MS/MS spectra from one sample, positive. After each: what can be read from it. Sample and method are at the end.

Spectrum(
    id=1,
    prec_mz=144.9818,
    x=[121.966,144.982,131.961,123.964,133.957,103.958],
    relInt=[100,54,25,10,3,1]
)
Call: Likely inorganic or metal-containing ion. Estimated probability 0.80. Observed at 8.8 min.

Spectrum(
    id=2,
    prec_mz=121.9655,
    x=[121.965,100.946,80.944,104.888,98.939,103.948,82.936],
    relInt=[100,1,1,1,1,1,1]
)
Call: Likely inorganic or metal-containing ion. Estimated probability 0.80. Observed at 8.8 min.

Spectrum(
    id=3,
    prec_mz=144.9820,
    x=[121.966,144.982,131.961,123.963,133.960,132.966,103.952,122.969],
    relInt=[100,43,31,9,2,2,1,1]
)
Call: Likely inorganic or metal-containing ion. Estimated probability 0.80. Observed at 8.8 min.

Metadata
Species: Citrus sinensis
MS platform: maXis 4G
Study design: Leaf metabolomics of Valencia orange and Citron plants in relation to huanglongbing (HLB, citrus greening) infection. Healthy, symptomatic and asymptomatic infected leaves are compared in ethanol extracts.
Material: leaf
Extract: ethanol
Strain: Valencia orange
Data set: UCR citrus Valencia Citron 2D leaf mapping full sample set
